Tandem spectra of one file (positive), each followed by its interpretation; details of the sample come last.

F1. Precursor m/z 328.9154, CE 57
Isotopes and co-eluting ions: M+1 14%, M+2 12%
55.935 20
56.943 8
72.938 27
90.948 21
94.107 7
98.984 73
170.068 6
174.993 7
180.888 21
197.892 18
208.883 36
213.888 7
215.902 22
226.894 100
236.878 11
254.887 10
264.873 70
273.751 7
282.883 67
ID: Reads as inorganic or metal-containing ion. tR 2.0 min.

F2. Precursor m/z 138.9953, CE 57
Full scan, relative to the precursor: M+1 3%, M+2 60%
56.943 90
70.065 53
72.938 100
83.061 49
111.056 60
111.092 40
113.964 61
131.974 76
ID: Reads as inorganic or metal-containing ion. tR 2.0 min.

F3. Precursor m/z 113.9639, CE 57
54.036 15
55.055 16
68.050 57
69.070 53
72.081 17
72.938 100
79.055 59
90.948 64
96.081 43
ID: Likely iron adduct ion: FeC2H4NO+. The spectrum may be mixed. tR 2.0 min.

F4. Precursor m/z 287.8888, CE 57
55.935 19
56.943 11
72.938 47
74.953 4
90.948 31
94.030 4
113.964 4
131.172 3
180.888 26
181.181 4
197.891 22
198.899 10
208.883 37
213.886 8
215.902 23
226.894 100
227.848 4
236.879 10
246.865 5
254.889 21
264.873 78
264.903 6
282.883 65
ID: Reads as inorganic or metal-containing ion. tR 2.0 min.

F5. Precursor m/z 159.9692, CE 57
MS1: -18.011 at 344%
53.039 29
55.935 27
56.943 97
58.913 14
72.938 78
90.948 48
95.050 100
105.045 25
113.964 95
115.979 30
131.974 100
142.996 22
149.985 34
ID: Likely iron adduct ion: FeC3H6NO3+. tR 2.0 min.

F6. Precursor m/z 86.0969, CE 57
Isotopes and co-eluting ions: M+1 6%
56.050 10 C3H6N+ (loss of C2H6)
57.058 13
58.066 7 C3H8N+ (loss of C2H4)
68.050 5
69.034 23
69.045 8
69.070 43 C5H9+ (loss of NH3)
86.097 100 C5H12N+ precursor
ID: C5H12N+; most likely C5H11N as [M+H]+. No structure assigned. tR 2.1 min.
Candidates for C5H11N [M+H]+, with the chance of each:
- 0.15 pentan-2-imine, CCCC(C)=N
- 0.10 Piperidine, C1CCNCC1
- 0.75 none of these

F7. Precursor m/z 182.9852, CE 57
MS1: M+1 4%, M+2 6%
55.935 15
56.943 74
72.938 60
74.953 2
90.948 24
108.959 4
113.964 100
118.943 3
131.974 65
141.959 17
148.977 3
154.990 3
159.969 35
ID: Reads as inorganic or metal-containing ion. tR 2.1 min.

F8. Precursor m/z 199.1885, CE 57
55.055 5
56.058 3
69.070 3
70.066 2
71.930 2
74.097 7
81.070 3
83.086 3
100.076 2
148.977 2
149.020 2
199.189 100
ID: Tentative composition C12H24NO+. The selected precursor is its M+1 isotope peak. tR 2.1 min.

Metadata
Instrument: Thermo Q Exactive HF hybrid Orbitrap
This injection: run type: blank
Study: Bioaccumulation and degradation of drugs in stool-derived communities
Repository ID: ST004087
